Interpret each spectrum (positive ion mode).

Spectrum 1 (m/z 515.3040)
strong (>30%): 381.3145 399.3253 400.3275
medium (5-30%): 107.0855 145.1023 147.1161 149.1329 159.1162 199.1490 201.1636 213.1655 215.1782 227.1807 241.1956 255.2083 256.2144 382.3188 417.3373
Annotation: Composition C27H47O7S+; not identified further. A better scan would help confirm this. RT = 5.8 min

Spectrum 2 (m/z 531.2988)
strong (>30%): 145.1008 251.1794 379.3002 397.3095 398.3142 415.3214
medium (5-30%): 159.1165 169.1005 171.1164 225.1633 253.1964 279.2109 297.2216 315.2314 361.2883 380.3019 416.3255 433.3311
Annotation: Composition C27H47O8S+; not identified further. RT = 5.4 min

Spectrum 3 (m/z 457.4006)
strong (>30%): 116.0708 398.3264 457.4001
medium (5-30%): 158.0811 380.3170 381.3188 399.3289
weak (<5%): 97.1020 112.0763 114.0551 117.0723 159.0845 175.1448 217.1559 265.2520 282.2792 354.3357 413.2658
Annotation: Losses from the precursor: C3H9N to 398.3264. Tentative formulas, best first: C26H53N2O4+ 0.67. The first would be C26H52N2O4 as [M+H]+. Under C26H53N2O4+: fragment formulas: 398.3264 C23H44NO4+, 380.3170 C23H42NO3+, 354.3357 C22H44NO2+, 282.2792 C18H36NO+, 265.2520 C18H33O+, 175.1448 C8H19N2O2+, 158.0811 C7H12NO3+, 116.0708 C5H10NO2+, 114.0551 C5H8NO2+, 112.0763 C6H10NO+, 97.1020 C7H13+. RT = 6.4 min

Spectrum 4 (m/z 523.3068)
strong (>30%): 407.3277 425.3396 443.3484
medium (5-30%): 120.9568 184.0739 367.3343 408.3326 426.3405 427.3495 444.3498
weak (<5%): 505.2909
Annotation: Composition C27H48NaO6S+; not identified further. A better scan would help confirm this. Much of the strong signal is not assigned to this ion. RT = 7.3 min

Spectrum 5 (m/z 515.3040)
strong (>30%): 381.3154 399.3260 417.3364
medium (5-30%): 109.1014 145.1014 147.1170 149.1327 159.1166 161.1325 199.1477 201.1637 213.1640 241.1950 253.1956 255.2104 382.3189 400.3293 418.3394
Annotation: Composition C27H47O7S+; not identified further. RT = 5.9 min

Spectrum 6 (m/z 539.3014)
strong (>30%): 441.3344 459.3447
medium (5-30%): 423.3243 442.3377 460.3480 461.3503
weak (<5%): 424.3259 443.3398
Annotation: C27H48NaO7S+; most likely C27H48O7S as [M+Na]+. No structure assigned. Class: Steroids and steroid derivatives. A better scan would help confirm this. Estimated probability 0.93. RT = 6.3 min.
Peak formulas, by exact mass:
  m/z 459.3447 C27H48NaO4+ loss of SO3
  m/z 441.3344 C27H46NaO3+ loss of H2O4S

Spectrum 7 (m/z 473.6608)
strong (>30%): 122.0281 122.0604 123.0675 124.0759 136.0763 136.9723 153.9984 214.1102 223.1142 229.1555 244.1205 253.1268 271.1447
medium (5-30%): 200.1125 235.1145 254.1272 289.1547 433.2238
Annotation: By mass alone: 124.0759 C7H10NO+, 122.0604 C7H8NO+. RT = 4.1 min

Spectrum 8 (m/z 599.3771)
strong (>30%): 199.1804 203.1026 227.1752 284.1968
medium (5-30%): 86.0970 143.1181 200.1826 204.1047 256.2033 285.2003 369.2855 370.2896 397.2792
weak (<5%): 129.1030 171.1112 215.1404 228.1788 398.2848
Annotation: C28H51N6O8+; most likely C28H50N6O8 as [M+H]+. No structure assigned. Estimated probability 0.84. RT = 4.3 min.
Peak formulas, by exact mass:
  m/z 397.2792 C19H41O8+
  m/z 369.2855 C19H37N4O3+
  m/z 284.1968 C14H26N3O3+
  m/z 227.1752 C12H23N2O2+
  m/z 203.1026 C8H15N2O4+
  m/z 199.1804 C11H23N2O+
  m/z 143.1181 C7H15N2O+
  m/z 86.0970 C5H12N+

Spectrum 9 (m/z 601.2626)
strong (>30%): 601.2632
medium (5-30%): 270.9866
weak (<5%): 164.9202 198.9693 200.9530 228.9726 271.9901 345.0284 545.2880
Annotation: Tentative composition C30H42NaO11+. A better scan would help confirm this. Estimated probability 0.84. RT = 7.4 min.
Peak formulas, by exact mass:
  m/z 601.2632 precursor
  m/z 198.9693 CH4NaO10+

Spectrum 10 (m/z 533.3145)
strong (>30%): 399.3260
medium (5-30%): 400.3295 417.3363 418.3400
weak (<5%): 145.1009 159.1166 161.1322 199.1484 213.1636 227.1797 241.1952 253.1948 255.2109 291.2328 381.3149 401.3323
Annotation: Composition C27H49O8S+; not identified further. RT = 5.7 min

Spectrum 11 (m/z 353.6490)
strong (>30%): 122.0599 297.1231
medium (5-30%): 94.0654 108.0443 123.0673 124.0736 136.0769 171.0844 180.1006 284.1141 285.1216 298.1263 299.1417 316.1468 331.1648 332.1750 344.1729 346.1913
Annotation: By mass alone: 122.0599 C7H8NO+, 108.0443 C6H6NO+, 94.0654 C6H8N+. RT = 4.4 min

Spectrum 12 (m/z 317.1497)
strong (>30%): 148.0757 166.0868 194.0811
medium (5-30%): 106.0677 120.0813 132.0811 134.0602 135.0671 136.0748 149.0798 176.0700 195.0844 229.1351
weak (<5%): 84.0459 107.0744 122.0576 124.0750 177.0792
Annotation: C17H21N2O4+; most likely C17H20N2O4 as [M+H]+. No structure assigned. Estimated probability 0.86. RT = 4.6 min.
Ranked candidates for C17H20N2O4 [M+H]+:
  Cc1c(C=O)[nH]c(Cc2[nH]c(C=O)c(C)c2CCC(=O)O)c1C (in silico), p=0.13
  Cc1c(C=O)[nH]c(Cc2[nH]c(C=O)c(CCC(=O)O)c2C)c1C (in silico), p=0.03
  something else, p=0.84
Peak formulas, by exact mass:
  m/z 194.0811 C10H12NO3+
  m/z 176.0700 C10H10NO2+
  m/z 166.0868 C9H12NO2+
  m/z 148.0757 C9H10NO+
  m/z 136.0748 C8H10NO+
  m/z 134.0602 C8H8NO+
  m/z 132.0811 C9H10N+
  m/z 120.0813 C8H10N+

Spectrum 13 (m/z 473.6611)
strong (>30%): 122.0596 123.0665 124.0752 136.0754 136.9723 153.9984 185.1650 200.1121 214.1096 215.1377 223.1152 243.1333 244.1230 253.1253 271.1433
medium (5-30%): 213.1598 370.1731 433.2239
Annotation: By mass alone: 136.0754 C8H10NO+, 124.0752 C7H10NO+, 123.0665 C5H7N4+, 122.0596 C7H8NO+. Commonly read as 136.0754 (tyrosine immonium), though other structures fit. RT = 4.1 min

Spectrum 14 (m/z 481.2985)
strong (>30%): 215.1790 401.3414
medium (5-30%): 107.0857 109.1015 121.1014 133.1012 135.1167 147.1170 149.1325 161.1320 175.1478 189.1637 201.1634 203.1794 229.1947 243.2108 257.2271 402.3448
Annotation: C27H45O5S+; most likely C27H48O7S as [M+H-2H2O]+. No structure assigned. Class: Steroids and steroid derivatives. Estimated probability 0.82. RT = 6.3 min.
Peak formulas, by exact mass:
  m/z 401.3414 C27H45O2+ loss of SO3
  m/z 257.2271 C19H29+
  m/z 243.2108 C18H27+
  m/z 229.1947 C17H25+
  m/z 215.1790 C16H23+
  m/z 203.1794 C15H23+
  m/z 201.1634 C15H21+
  m/z 189.1637 C14H21+
  m/z 175.1478 C13H19+
  m/z 161.1320 C12H17+
  m/z 149.1325 C11H17+
  m/z 147.1170 C11H15+
  m/z 135.1167 C10H15+
  m/z 133.1012 C10H13+
  m/z 121.1014 C9H13+
  m/z 109.1015 C8H13+
  m/z 107.0857 C8H11+

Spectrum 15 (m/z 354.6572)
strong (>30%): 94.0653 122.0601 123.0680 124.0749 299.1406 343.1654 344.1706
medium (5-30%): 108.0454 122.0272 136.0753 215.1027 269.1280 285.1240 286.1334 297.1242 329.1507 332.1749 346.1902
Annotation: By mass alone: 136.0753 C8H10NO+, 122.0601 C7H8NO+, 94.0653 C6H8N+. Commonly read as 136.0753 (tyrosine immonium), though other structures fit. RT = 4.3 min

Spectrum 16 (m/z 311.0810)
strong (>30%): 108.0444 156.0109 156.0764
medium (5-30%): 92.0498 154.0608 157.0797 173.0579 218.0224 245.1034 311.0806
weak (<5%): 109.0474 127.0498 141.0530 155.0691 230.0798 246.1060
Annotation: Likely Sulfadimethoxine, COc1cc(NS(=O)(=O)c2ccc(N)cc2)nc(OC)n1 (C12H14N4O4S, [M+H]+). Class: Benzene and substituted derivatives. Estimated probability 0.79. RT = 4.8 min.
Ranked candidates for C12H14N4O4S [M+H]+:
  Sulfadimethoxine, COc1cc(NS(=O)(=O)c2ccc(N)cc2)nc(OC)n1, p=0.79
  sulphamoprine, COc1cc(OC)nc(NS(=O)(=O)c2ccc(N)cc2)n1, p=0.09
  Sulfadoxine, COc1ncnc(NS(=O)(=O)c2ccc(N)cc2)c1OC, p=0.05
  something else, p=0.07
Peak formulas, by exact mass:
  m/z 311.0806 precursor
  m/z 245.1034 C12H13N4O2+ loss of H2O2S
  m/z 218.0224 C6H8N3O4S+ loss of C6H7N
  m/z 156.0764 C6H10N3O2+
  m/z 156.0109 C6H6NO2S+
  m/z 154.0608 C6H8N3O2+
  m/z 108.0444 C6H6NO+
  m/z 92.0498 C6H6N+

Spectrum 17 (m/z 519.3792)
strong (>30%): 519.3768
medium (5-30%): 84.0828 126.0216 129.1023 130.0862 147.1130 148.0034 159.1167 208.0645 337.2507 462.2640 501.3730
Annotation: C30H51N2O5+; most likely C30H50N2O5 as [M+H]+. No structure assigned. Class: Steroids and steroid derivatives. Estimated probability 0.75. RT = 4.9 min.
Ranked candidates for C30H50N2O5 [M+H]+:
  CC(CCC(=O)NC(CCCCN)C(=O)O)C1CCC2C3C(=O)CC4CC(O)CCC4(C)C3CCC12C (in silico), p=0.11
  CC(CCC(=O)NC(CCCCN)C(=O)O)C12CCC3C4C(O)CC5CC(O)CCC5(C)C4CCC31C2, p=0.03
  something else, p=0.86
Peak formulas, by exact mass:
  m/z 519.3768 precursor
  m/z 159.1167 C12H15+
  m/z 147.1130 C6H15N2O2+
  m/z 130.0862 C6H12NO2+
  m/z 129.1023 C6H13N2O+

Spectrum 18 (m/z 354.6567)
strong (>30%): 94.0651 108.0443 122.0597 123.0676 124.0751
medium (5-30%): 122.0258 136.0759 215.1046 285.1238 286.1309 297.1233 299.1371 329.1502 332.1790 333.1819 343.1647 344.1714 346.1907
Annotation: By mass alone: 136.0759 C8H10NO+, 122.0597 C7H8NO+, 108.0443 C6H6NO+, 94.0651 C6H8N+. Commonly read as 136.0759 (tyrosine immonium), though other structures fit. RT = 4.5 min

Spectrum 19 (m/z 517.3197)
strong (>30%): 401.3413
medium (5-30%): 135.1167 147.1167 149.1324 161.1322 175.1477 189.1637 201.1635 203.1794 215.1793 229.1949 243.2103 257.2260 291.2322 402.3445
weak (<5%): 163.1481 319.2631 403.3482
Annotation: C27H49O7S+; most likely C27H48O7S as [M+H]+. No structure assigned. RT = 6.3 min

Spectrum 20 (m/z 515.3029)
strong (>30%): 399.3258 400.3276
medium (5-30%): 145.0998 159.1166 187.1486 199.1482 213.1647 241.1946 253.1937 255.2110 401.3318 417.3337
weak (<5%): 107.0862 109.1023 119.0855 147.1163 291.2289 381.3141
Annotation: Composition C27H47O7S+; not identified further. A better scan would help confirm this. RT = 5.7 min

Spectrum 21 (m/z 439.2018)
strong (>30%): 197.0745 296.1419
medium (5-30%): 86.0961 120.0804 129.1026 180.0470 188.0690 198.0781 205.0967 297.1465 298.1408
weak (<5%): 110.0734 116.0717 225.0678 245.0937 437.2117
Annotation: By mass alone: 129.1026 C6H13N2O+, 120.0804 C8H10N+, 86.0961 C5H12N+. RT = 4.6 min

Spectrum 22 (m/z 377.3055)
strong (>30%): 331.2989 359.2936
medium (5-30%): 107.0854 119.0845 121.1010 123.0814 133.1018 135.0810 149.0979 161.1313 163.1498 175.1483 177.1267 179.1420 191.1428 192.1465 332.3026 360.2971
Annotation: C24H41O3+; most likely C24H40O3 as [M+H]+. No structure assigned. Estimated probability 0.70. RT = 7.3 min.
Ranked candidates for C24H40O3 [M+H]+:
  CCCCCc1oc(C=CCCCCCCCCCCC(=O)O)c(C)c1C (in silico), p=0.12
  something else, p=0.88
Peak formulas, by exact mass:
  m/z 359.2936 C24H39O2+ loss of H2O
  m/z 331.2989 C23H39O+ loss of CH2O2
  m/z 191.1428 C13H19O+
  m/z 177.1267 C12H17O+
  m/z 175.1483 C13H19+
  m/z 135.0810 C9H11O+
  m/z 133.1018 C10H13+
  m/z 123.0814 C8H11O+
  m/z 121.1010 C9H13+
  m/z 119.0845 C9H11+
  m/z 107.0854 C8H11+

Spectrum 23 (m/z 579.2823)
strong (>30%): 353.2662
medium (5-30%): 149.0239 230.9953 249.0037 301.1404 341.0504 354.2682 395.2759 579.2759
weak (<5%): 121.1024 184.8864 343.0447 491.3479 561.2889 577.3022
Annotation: Likely the lipid SQMG 16:0 (C25H48O11S, [M+Na]+). Estimated probability 0.74. RT = 7.4 min.
Peak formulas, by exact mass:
  m/z 579.2759 precursor
  m/z 395.2759 C21H40NaO5+
  m/z 353.2662 C19H38NaO4+
  m/z 341.0504 C9H18NaO10S+
  m/z 230.9953 C8H7O6S+
  m/z 149.0239 C8H5O3+

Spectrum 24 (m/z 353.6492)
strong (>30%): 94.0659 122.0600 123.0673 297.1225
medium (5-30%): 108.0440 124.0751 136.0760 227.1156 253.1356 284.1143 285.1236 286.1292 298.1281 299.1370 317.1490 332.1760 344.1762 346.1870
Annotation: By mass alone: 136.0760 C8H10NO+, 122.0600 C7H8NO+, 108.0440 C6H6NO+. Commonly read as 136.0760 (tyrosine immonium), though other structures fit. RT = 4.4 min

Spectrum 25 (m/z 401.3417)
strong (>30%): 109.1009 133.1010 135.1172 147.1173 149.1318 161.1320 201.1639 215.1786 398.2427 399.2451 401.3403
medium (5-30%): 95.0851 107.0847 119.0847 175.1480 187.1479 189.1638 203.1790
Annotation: Composition C27H45O2+; not identified further. Estimated probability 0.99. RT = 6.3 min.
Ranked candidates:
  CC(CCCC(CO)CO)C1CCC2C3C(O)CC4CC(O)CCC4(C)C3CCC12C as [M+H-2H2O]+, p=0.07
  3beta-Hydroxy-5beta-cholestan-26-oic acid, CC(CCCC(C)C1CCC2C3CCC4CC(O)CCC4(C)C3CCC12C)C(=O)O as [M+H-H2O]+, p=0.03
  CC(CCCC(CO)CO)C1CCC2C3CCC4CC(O)CCC4(C)C3CC(O)C12C as [M+H-2H2O]+ (in silico), p=0.03
  something else, p=0.87
Peak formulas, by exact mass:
  m/z 401.3403 precursor
  m/z 215.1786 C16H23+
  m/z 203.1790 C15H23+
  m/z 201.1639 C15H21+
  m/z 189.1638 C14H21+
  m/z 187.1479 C14H19+
  m/z 175.1480 C13H19+
  m/z 161.1320 C12H17+
  m/z 149.1318 C11H17+
  m/z 147.1173 C11H15+
  m/z 135.1172 C10H15+
  m/z 133.1010 C10H13+
  m/z 119.0847 C9H11+
  m/z 109.1009 C8H13+
  m/z 107.0847 C8H11+
  m/z 95.0851 C7H11+

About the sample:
Species: Kyphosus vaigiensis
MS platform: maXis
Preparation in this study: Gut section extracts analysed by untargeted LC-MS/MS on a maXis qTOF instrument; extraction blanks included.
Setting: farmed
Material: gut (foregut or midgut)
Treatment: Gracilaria diet
Title: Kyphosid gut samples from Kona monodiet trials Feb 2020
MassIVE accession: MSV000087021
